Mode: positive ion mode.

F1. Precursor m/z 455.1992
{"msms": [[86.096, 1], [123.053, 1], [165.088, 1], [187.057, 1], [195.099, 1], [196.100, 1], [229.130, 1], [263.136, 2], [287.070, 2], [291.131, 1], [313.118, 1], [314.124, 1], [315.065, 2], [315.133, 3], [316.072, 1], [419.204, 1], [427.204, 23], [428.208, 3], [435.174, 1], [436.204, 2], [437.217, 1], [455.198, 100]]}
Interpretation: Tentative composition C19H32N2NaO9+. Confidence 0.51. Elutes at 207 s.
Assigned peaks: 86.096: C5H12N+; 187.057: C6H12NaO5+; 195.099: C9H16NaO3+; 263.136: C12H20N2NaO3+; 291.131: C13H20N2NaO4+; 313.118: C17H17N2O4+; 315.133: C17H19N2O4+; 427.204: C18H32N2NaO8+ loss of CO; 455.198: C19H32N2NaO9+ (precursor)

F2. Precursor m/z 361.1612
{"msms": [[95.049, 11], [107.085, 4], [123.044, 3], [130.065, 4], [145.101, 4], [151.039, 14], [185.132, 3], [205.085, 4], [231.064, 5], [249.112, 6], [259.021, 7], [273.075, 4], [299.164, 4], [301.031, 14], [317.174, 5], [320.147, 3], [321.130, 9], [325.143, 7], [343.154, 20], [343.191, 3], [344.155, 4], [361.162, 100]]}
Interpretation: Likely formula C18H26O6 ([M+Na]+, ion C18H26NaO6+). Elutes at 198 s.

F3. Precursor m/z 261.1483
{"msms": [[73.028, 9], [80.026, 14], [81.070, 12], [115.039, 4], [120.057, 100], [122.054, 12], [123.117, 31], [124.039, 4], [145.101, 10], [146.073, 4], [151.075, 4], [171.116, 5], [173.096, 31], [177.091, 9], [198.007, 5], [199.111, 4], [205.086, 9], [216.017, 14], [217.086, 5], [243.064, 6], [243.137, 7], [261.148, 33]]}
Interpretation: Tentative composition C16H21O3+. This scan alone may not settle the call. Confidence 0.81. Elutes at 197 s.
Assigned peaks: 73.028: C3H5O2+; 80.026: C5H4O+•; 81.070: C6H9+; 115.039: C5H7O3+; 120.057: C8H8O+•; 123.117: C9H15+; 145.101: C11H13+; 171.116: C13H15+ loss of C3H6O3; 173.096: C12H13O+ loss of C4H8O2; 177.091: C11H13O2+ loss of C5H8O; 199.111: C14H15O+ loss of C2H6O2; 205.086: C12H13O3+ loss of C4H8; 217.086: C13H13O3+ loss of C3H8; 243.137: C16H19O2+ loss of H2O; 261.148: C16H21O3+ (precursor)

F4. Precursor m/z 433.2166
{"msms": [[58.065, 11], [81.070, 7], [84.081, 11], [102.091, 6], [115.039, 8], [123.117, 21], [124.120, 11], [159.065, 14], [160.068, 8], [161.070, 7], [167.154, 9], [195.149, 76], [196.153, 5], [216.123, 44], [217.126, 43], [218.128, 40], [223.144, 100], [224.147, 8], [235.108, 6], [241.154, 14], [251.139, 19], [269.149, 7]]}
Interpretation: Fragments with one fitting formula: 167.154 C10H19N2+, 159.065 C7H11O4+, 123.117 C9H15+, 115.039 C5H7O3+, 102.091 C5H12NO+, 84.081 C5H10N+, 81.070 C6H9+, 58.065 C3H8N+. Elutes at 202 s.

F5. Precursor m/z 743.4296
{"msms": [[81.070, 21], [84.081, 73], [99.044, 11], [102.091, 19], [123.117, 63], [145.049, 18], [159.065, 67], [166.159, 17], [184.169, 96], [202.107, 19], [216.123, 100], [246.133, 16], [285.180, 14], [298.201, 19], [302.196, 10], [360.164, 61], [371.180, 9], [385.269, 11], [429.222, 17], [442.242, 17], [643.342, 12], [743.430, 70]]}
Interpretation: Formula candidates: C37H63N2O13+, score 0.09. Fragments with one fitting formula: 166.159 C11H20N+, 159.065 C7H11O4+, 145.049 C6H9O4+, 123.117 C9H15+, 102.091 C5H12NO+, 99.044 C5H7O2+, 84.081 C5H10N+, 81.070 C6H9+. Possible markers: 84.081 (lysine or pipecolate immonium). Elutes at 199 s.

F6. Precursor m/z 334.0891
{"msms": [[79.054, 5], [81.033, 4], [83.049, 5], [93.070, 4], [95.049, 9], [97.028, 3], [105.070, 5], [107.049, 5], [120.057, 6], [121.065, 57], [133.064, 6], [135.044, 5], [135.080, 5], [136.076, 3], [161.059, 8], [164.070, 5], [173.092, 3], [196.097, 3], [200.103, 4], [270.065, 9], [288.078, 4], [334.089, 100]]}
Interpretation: [M+Na]+ of C14H17NO7; a weak lead is 2-[(3,5-dimethoxybenzoyl)amino]pentanedioic acid, COc1cc(OC)cc(C(=O)NC(CCC(=O)O)C(=O)O)c1 or something close to it. Likely class: Carboxylic acids and derivatives. Another ion of the same compound would help confirm this. Confidence 0.51. Elutes at 197 s.
Assigned peaks: 79.054: C6H7+; 81.033: C5H5O+; 83.049: C5H7O+; 93.070: C7H9+; 95.049: C6H7O+; 97.028: C5H5O2+; 105.070: C8H9+; 107.049: C7H7O+; 120.057: C8H8O+•; 121.065: C8H9O+; 133.064: C9H9O+; 135.044: C8H7O2+; 135.080: C9H11O+; 136.076: C8H10NO+; 161.059: C10H9O2+; 164.070: C9H10NO2+; 196.097: C10H14NO3+; 334.089: C14H17NNaO7+ (precursor)

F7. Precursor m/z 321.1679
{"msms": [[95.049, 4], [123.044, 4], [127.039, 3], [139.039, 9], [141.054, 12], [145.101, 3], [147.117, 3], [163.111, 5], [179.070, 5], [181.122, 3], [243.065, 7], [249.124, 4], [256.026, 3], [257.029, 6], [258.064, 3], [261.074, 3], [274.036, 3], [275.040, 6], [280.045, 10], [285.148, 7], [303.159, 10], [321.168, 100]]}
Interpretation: Likely formula C18H24O5 ([M+H]+, ion C18H25O5+). This scan alone may not settle the call. Confidence 0.76. Elutes at 205 s.
Assigned peaks: 95.049: C6H7O+; 123.044: C7H7O2+; 127.039: C6H7O3+; 139.039: C7H7O3+; 141.054: C7H9O3+; 145.101: C11H13+; 147.117: C11H15+; 163.111: C11H15O+; 179.070: C10H11O3+; 181.122: C11H17O2+; 285.148: C18H21O3+ loss of 2 H2O; 303.159: C18H23O4+ loss of H2O; 321.168: C18H25O5+ (precursor)

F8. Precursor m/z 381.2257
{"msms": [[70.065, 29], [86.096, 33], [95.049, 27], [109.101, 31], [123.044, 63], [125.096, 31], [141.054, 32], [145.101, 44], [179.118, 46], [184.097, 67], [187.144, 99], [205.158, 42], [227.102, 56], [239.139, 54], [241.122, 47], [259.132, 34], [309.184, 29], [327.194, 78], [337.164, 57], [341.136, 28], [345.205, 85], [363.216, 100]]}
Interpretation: Formula candidates: C16H34ClN4O4+, score 0.09. Losses from the precursor: H2O to 363.216, 2 H2O to 345.205, 3 H2O to 327.194. Fragments with one fitting formula: 145.101 C11H13+, 141.054 C7H9O3+, 125.096 C8H13O+, 123.044 C7H7O2+, 109.101 C8H13+, 95.049 C6H7O+, 86.096 C5H12N+, 70.065 C4H8N+. Possible markers: 86.096 (leucine or isoleucine immonium), 70.065 (proline immonium). Elutes at 195 s.

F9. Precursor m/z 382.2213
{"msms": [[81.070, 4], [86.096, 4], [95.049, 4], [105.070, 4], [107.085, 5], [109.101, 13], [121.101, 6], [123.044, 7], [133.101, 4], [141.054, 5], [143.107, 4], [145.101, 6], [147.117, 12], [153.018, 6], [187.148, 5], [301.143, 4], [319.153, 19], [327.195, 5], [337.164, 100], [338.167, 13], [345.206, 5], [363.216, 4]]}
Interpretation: Likely formula C20H28O6 ([M+NH4]+, ion C20H32NO6+). Confidence 0.84. Elutes at 207 s.
Assigned peaks: 81.070: C6H9+; 105.070: C8H9+; 107.085: C8H11+; 109.101: C8H13+; 121.101: C9H13+; 123.044: C7H7O2+; 133.101: C10H13+; 141.054: C7H9O3+; 145.101: C11H13+; 147.117: C11H15+; 153.018: C7H5O4+; 187.148: C14H19+; 301.143: C18H21O4+ loss of C2H11NO2; 319.153: C18H23O5+ loss of C2H9NO; 337.164: C18H25O6+ loss of C2H7N

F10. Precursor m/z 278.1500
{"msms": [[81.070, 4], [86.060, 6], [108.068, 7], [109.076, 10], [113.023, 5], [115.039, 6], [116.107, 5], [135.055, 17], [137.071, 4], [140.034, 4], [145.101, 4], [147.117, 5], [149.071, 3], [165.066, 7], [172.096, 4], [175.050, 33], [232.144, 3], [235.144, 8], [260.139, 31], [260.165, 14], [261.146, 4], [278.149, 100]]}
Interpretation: Formula candidates: C14H20N3O3+, score 0.75. Top candidate: [M+H]+ of C14H19N3O3. If C14H20N3O3+: fragment formulas: 260.139 C14H18N3O2+, 235.144 C13H19N2O2+, 232.144 C13H18N3O+, 175.050 C9H7N2O2+, 172.096 C8H14NO3+, 165.066 C8H9N2O2+, 149.071 C8H9N2O+, 147.117 C11H15+, 145.101 C11H13+, 140.034 C6H6NO3+, 137.071 C7H9N2O+, 135.055 C7H7N2O+, 116.107 C6H14NO+, 115.039 C5H7O3+, 113.023 C5H5O3+, 109.076 C6H9N2+, 86.060 C4H8NO+, 81.070 C6H9+. Losses from the precursor: H2O to 260.139, HNCO to 235.144. Elutes at 204 s.

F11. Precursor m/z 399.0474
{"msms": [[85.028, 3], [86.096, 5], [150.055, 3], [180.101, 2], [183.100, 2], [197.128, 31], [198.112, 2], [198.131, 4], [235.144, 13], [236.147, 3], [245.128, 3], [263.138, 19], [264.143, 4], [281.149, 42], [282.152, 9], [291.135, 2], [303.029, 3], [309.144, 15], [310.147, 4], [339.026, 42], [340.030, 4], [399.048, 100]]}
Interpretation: Tentative composition C15H18Cl2N2NaO5+. Another ion of the same compound would help confirm this. Elutes at 198 s.

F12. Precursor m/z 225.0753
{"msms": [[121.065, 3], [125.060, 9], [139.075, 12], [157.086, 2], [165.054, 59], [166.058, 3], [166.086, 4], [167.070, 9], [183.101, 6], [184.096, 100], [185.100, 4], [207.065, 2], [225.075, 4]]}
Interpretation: Tentative composition C11H13O5+. Some main peaks are unassigned, so the spectrum may be mixed. Elutes at 207 s.

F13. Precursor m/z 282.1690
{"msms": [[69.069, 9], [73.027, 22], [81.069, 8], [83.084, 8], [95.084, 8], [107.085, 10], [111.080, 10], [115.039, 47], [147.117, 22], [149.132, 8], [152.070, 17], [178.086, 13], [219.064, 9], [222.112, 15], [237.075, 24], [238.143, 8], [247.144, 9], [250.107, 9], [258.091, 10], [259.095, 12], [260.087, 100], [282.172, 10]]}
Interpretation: Likely formula C15H20O4 ([M+NH4]+, ion C15H24NO4+). This scan alone may not settle the call. Confidence 0.79. Elutes at 203 s.
Assigned peaks: 69.069: C5H9+; 73.027: C3H5O2+; 81.069: C6H9+; 83.084: C6H11+; 107.085: C8H11+; 111.080: C7H11O+; 115.039: C5H7O3+; 147.117: C11H15+; 149.132: C11H17+; 152.070: C8H10NO2+; 178.086: C10H12NO2+; 222.112: C12H16NO3+ loss of C3H8O; 238.143: C13H20NO3+ loss of C2H4O; 282.172: C15H24NO4+ (precursor)

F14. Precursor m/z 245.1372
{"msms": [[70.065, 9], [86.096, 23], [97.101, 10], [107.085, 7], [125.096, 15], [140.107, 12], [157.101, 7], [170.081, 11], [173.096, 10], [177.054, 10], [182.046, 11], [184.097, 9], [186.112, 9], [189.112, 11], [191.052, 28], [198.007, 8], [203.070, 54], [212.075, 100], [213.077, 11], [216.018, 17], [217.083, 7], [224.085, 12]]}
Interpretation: Fragments with one fitting formula: 170.081 C8H12NO3+, 157.101 C12H13+, 140.107 C8H14NO+, 125.096 C8H13O+, 107.085 C8H11+, 97.101 C7H13+, 86.096 C5H12N+, 70.065 C4H8N+. Possible markers: 86.096 (leucine or isoleucine immonium). Elutes at 196 s.

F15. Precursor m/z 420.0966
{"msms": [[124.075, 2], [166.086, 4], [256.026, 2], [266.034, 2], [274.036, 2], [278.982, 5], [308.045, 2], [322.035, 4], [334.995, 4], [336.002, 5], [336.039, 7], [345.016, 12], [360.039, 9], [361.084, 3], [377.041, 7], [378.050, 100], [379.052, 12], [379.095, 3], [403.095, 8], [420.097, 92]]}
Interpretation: Reads as iron adduct ion (FeC18H24N2O6+). Confidence 0.83. Elutes at 196 s.

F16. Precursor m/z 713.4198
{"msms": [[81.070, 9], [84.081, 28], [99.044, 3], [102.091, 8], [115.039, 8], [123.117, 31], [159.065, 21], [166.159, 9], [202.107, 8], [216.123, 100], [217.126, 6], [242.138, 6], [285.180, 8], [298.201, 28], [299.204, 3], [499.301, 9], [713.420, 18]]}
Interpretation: Tentative composition C36H61N2O12+. Confidence 0.67. Elutes at 209 s.
Assigned peaks: 81.070: C6H9+; 84.081: C5H10N+; 102.091: C5H12NO+; 115.039: C5H7O3+; 123.117: C9H15+; 159.065: C7H11O4+; 166.159: C11H20N+; 202.107: C9H16NO4+; 216.123: C10H18NO4+; 242.138: C12H20NO4+; 285.180: C14H25N2O4+; 298.201: C16H28NO4+; 499.301: C25H43N2O8+; 713.420: C36H61N2O12+ (precursor)

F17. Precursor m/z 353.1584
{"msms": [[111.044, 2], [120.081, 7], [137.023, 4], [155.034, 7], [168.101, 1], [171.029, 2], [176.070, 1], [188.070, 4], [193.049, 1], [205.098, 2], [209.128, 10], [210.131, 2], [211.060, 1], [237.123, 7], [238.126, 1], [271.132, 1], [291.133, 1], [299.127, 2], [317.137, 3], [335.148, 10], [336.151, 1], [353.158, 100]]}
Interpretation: Losses from the precursor: H2O to 335.148, 2 H2O to 317.137, 3 H2O to 299.127. Fragments with one fitting formula: 171.029 C7H7O5+, 155.034 C7H7O4+, 120.081 C8H10N+, 111.044 C6H7O2+. Possible markers: 120.081 (phenylalanine immonium). Elutes at 203 s.

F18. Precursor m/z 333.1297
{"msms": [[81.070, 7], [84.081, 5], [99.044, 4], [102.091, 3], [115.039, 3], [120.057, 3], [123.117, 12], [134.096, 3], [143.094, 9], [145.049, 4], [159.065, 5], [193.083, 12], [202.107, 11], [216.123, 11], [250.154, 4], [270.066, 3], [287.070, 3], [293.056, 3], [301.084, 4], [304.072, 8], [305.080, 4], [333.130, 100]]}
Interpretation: Fragments with one fitting formula: 159.065 C7H11O4+, 145.049 C6H9O4+, 123.117 C9H15+, 115.039 C5H7O3+, 102.091 C5H12NO+, 99.044 C5H7O2+, 84.081 C5H10N+, 81.070 C6H9+. Possible markers: 84.081 (lysine or pipecolate immonium). Elutes at 205 s.

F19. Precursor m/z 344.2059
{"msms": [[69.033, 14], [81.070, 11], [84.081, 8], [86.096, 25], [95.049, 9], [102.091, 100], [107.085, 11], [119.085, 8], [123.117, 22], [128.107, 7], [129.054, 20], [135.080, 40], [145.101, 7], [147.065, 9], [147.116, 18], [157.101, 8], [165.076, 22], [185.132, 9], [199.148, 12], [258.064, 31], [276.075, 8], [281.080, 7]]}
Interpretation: Tentative composition C17H30NO6+. Confidence 0.73. Elutes at 200 s.
Assigned peaks: 69.033: C4H5O+; 81.070: C6H9+; 95.049: C6H7O+; 107.085: C8H11+; 119.085: C9H11+; 123.117: C9H15+; 129.054: C6H9O3+; 135.080: C9H11O+; 145.101: C11H13+; 147.065: C6H11O4+; 147.116: C11H15+; 157.101: C12H13+; 165.076: C6H13O5+; 185.132: C14H17+; 199.148: C15H19+

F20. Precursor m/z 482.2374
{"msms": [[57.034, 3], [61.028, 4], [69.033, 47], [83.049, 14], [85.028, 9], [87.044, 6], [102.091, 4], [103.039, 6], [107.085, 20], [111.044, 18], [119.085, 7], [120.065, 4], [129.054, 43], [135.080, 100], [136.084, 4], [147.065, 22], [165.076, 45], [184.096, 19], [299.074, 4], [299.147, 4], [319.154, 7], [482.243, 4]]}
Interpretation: Tentative composition C24H36NO9+. The call may need more than this one scan. Confidence 0.67. Elutes at 199 s.
Assigned peaks: 69.033: C4H5O+; 83.049: C5H7O+; 85.028: C4H5O2+; 87.044: C4H7O2+; 103.039: C4H7O3+; 107.085: C8H11+; 111.044: C6H7O2+; 119.085: C9H11+; 129.054: C6H9O3+; 135.080: C9H11O+; 147.065: C6H11O4+; 165.076: C6H13O5+; 184.096: C9H14NO3+; 319.154: C18H23O5+; 482.243: C24H36NO9+ (precursor)

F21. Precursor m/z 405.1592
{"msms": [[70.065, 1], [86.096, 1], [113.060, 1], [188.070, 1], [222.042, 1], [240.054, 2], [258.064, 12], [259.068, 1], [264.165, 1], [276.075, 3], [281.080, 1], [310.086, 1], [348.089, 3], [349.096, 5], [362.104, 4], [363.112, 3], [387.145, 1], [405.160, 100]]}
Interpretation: Losses from the precursor: C3H6 to 363.112, C4H8 to 349.096. Elutes at 197 s.

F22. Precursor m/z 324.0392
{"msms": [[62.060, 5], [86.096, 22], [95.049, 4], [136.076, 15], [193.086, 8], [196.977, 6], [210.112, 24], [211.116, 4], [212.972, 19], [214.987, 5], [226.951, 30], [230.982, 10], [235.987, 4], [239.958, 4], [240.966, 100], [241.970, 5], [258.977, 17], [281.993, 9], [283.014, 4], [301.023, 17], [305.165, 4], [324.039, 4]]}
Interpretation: Formula candidates: C12H16Cl2NO5+, score 0.09. Fragments with one fitting formula: 136.076 C8H10NO+, 86.096 C5H12N+, 62.060 C2H8NO+. Possible markers: 86.096 (leucine or isoleucine immonium). Elutes at 206 s.

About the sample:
Source: Alternaria
Instrument: Q Exactive
Study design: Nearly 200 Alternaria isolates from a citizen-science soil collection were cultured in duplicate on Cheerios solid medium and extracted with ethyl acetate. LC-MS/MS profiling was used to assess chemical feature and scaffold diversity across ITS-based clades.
This injection: material: fungal culture extract; extract: ethyl acetate; time: 3 weeks; method: C18 reverse phase, positive ESI, Q Exactive
Data set: Chemical and Genetic Fungal Diversity
